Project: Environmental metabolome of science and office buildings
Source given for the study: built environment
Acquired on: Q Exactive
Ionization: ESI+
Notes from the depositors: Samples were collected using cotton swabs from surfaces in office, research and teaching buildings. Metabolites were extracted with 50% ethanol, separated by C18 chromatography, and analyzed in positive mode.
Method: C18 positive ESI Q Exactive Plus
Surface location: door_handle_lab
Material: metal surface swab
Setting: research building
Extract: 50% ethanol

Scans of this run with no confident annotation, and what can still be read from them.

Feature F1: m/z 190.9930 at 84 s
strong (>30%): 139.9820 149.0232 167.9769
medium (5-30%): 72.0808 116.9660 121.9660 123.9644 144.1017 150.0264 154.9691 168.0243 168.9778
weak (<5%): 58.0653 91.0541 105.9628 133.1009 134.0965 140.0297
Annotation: Likely inorganic or metal-containing ion.

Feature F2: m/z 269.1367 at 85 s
strong (>30%): 91.0541 [C7H7+] 144.1017 246.0419 269.1361 [precursor]
medium (5-30%): 57.0702 [C4H9+] 69.0700 [C5H9+] 71.0492 [C4H7O+] 81.0699 [C6H9+] 87.0441 [C4H7O2+] 89.0596 [C4H9O2+] 93.0698 [C7H9+] 95.0487 [C6H7O+] 95.0853 [C7H11+] 97.0649 [C6H9O+] 99.0440 [C5H7O2+] 101.0598 [C5H9O2+] 107.0856 [C8H11+] 109.0650 [C7H9O+] 109.1014 [C8H13+] 119.0855 [C9H11+] 121.1012 [C9H13+] 123.0802 [C8H11O+] 125.0596 [C7H9O2+] 178.0627 209.1156 228.2319 251.1262 251.2006
Annotation: Tentative composition C12H22NaO5+. This ion alone may not settle the call.

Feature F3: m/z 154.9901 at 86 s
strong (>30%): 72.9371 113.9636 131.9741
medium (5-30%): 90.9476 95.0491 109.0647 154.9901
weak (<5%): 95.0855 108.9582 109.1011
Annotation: Likely inorganic or metal-containing ion.

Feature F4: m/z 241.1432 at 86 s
strong (>30%): 99.0440 [C5H7O2+] 177.9795 181.0498 181.0838 195.1225 223.0957 241.1407 [precursor]
medium (5-30%): 69.0698 [C5H9+] 81.0699 [C6H9+] 89.0594 [C4H9O2+] 91.0540 [C7H7+] 93.0699 [C7H9+] 95.0492 [C6H7O+] 95.0854 [C7H11+] 97.0648 [C6H9O+] 107.0853 [C8H11+] 121.1013 [C9H13+] 123.0803 [C8H11O+] 125.0961 [C8H13O+] 135.0804 [C9H11O+] 159.9686 183.1016 [C10H15O3+ (C3H6O lost)] 195.1013 [C11H15O3+ (C2H6O lost)] 199.9971 200.2012 205.1218 [C13H17O2+ (2 H2O lost)] 218.0070 223.1318 [C13H19O3+ (H2O lost)]
Annotation: Composition C13H21O4+; not identified further. This scan alone may not settle the call.
Chance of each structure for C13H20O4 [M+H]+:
  9-hydroxy-3-methyl-8-oxo-dodec-trans-6-en-4-olide, CCCC(O)C(=O)C=CCC1OC(=O)CC1C: 11%
  none of these: 89%

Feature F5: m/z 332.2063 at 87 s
strong (>30%): 149.0596 [C9H9O2+] 167.0702 [C9H11O3+]
medium (5-30%): 105.0335 [C7H5O+] 137.0597 [C8H9O2+] 150.0629
weak (<5%): 87.0440 [C4H7O2+] 332.2086 [precursor]
Annotation: Likely formula C16H26O6 ([M+NH4]+, ion C16H30NO6+). This scan alone may not settle the call.

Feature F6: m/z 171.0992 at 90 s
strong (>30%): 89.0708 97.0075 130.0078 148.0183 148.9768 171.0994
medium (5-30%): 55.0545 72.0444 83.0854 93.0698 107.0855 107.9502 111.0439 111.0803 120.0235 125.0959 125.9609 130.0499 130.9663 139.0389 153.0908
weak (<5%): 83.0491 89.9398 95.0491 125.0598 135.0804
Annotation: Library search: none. No formula scored well. Small ions: 111.0439 C6H7O2+.

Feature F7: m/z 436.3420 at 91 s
strong (>30%): 149.0232 [C8H5O3+]
medium (5-30%): 57.0701 [C4H9+] 69.9557 71.0856 [C5H11+] 89.0593 139.0392 [C7H7O3+] 167.0337 [C8H7O4+]
weak (<5%): 118.0121 325.2482 416.7425
Annotation: Likely formula C26H42O4 ([M+NH4]+, ion C26H46NO4+).
Chance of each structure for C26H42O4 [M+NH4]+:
  Dinonyl phthalate, CCCCCCCCCOC(=O)c1ccccc1C(=O)OCCCCCCCCC: 11%
  Octyl decyl phthalate, CCCCCCCCCCOC(=O)c1ccccc1C(=O)OCCCCCCCC: 5%
  1-O-heptyl 2-O-undecyl benzene-1,2-dicarboxylate, CCCCCCCCCCCOC(=O)c1ccccc1C(=O)OCCCCCCC: 4%
  bis(2-ethylheptyl) benzene-1,2-dicarboxylate, CCCCCC(CC)COC(=O)c1ccccc1C(=O)OCC(CC)CCCCC: 3%
  none of these: 77%

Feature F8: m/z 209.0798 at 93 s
strong (>30%): 84.9596 177.0544 [C10H9O3+ (CH4O lost)] 209.0792 [precursor]
medium (5-30%): 55.0181 [C3H3O+] 91.0541 [C7H7+] 93.0699 [C7H9+] 99.0440 [C5H7O2+] 102.9701 107.0854 [C8H11+] 121.0647 [C8H9O+ (C3H4O3 lost)] 123.0803 [C8H11O+ (C3H2O3 lost)] 125.0598 [C7H9O2+ (C4H4O2 lost)] 143.9966 149.0597 [C9H9O2+ (C2H4O2 lost)] 149.0958 151.0754 [C9H11O2+ (C2H2O2 lost)] 151.1117 157.9926 167.9767 169.0495 [C8H9O4+ (C3H4 lost)] 178.0623 [C10H10O3+•] 181.0857 [C10H13O3+ (CO lost)] 185.9872 186.9648 191.0338 191.0700 [C11H11O3+ (H2O lost)] 191.1064 194.0575 [C10H10O4+•]
Annotation: Tentative composition C11H13O4+. This scan alone may not settle the call.

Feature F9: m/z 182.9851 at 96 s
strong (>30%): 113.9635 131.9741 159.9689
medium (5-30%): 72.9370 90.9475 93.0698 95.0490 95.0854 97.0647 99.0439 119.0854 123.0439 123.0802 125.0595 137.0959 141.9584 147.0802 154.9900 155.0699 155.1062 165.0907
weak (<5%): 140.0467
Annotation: Likely iron adduct ion: FeC5H7N2O2+. This scan alone may not settle the call.

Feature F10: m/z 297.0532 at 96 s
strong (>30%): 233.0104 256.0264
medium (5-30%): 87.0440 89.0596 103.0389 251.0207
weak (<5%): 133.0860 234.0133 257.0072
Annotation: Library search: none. No formula scored well. Small ions: 103.0389 C4H7O3+, 89.0596 C4H9O2+, 87.0440 C4H7O2+.

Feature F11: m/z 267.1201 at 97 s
strong (>30%): 267.1207 [precursor]
medium (5-30%): 73.0284 [C3H5O2+] 89.0597 [C4H9O2+] 91.0542 [C7H7+] 99.0440 [C5H7O2+] 109.0646 [C7H9O+] 125.0594 [C7H9O2+] 133.0856 [C6H13O3+] 158.1176 191.1062 [C12H15O2+ (H5NaO3 lost)] 207.0995 [C10H16NaO3+ (C2H4O2 lost)] 209.1173 [C12H17O3+ (H3NaO2 lost)] 231.1376 244.8847 249.1459
weak (<5%): 71.0491 [C4H7O+] 81.0696 [C6H9+] 95.0854 [C7H11+] 107.0855 [C8H11+] 109.1014 [C8H13+] 111.0802 [C7H11O+] 121.0644 [C8H9O+] 121.1014 [C9H13+] 123.0801 [C8H11O+] 167.1066 [C10H15O2+] 173.0957 [C12H13O+ (H7NaO4 lost)] 203.0592 216.8907
Annotation: Likely formula C12H20O5 ([M+Na]+, ion C12H20NaO5+). This scan alone may not settle the call.

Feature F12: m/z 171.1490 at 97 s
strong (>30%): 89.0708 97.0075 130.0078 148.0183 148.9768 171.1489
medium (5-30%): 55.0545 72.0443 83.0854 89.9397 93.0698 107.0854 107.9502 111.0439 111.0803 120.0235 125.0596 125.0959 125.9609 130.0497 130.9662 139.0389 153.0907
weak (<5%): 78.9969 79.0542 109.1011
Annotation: Tentative composition C9H19N2O+. This scan alone may not settle the call. Some main peaks are unassigned, so the spectrum may be mixed.

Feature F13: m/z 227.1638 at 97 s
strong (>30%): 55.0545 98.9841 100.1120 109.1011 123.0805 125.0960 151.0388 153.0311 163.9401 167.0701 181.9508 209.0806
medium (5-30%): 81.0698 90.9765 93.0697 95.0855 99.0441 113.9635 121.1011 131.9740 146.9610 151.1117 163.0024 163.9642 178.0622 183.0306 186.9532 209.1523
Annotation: Tentative composition C13H23O3+. This scan alone may not settle the call. Some main peaks are unassigned, so the spectrum may be mixed.

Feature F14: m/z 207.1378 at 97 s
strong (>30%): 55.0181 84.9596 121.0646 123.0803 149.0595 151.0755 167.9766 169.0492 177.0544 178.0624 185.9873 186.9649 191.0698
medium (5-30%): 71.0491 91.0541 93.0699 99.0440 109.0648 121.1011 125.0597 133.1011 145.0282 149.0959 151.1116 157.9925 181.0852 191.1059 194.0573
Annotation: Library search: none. No formula scored well. Losses from the precursor: C4H8 to 151.0755. Small ions: 151.1116 C10H15O+, 151.0755 C9H11O2+, 149.0959 C10H13O+, 133.1011 C10H13+, 125.0597 C7H9O2+, 123.0803 C8H11O+, 121.1011 C9H13+, 121.0646 C8H9O+, 109.0648 C7H9O+, 99.0440 C5H7O2+, 93.0699 C7H9+, 91.0541 C7H7+, 71.0491 C4H7O+, 55.0181 C3H3O+. Possible markers: 91.0541 (benzyl or tropylium).

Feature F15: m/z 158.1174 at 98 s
strong (>30%): 95.0854 [C7H11+ (CH5NO2 lost)] 97.0647 [C6H9O+ (C2H7NO lost)] 125.0024 140.1068 [C8H14NO+ (H2O lost)] 158.1173 [precursor]
medium (5-30%): 55.0545 [C4H7+] 55.9346 56.0497 [C3H6N+] 67.0542 [C5H7+ (C3H9NO2 lost)] 69.0699 [C5H9+ (C3H7NO2 lost)] 71.0491 [C4H7O+ (C4H9NO lost)] 81.0698 [C6H9+ (C2H7NO2 lost)] 95.0491 [C6H7O+ (C2H9NO lost)] 97.0075 97.1011 [C7H13+ (CH3NO2 lost)] 99.0441 [C5H7O2+ (C3H9N lost)] 106.9918 111.0803 [C7H11O+ (CH5NO lost)] 112.0756 [C6H10NO+ (C2H6O lost)] 112.1119 [C7H14N+ (CH2O2 lost)] 113.0596 [C6H9O2+ (C2H7N lost)] 117.9594 122.0964 [C8H12N+ (2 H2O lost)] 123.0803 [C8H11O+ (H2O + NH3 lost)] 128.9505 135.9698 141.0909 [C8H13O2+ (NH3 lost)] 146.9610
Annotation: Composition C8H16NO2+; not identified further.
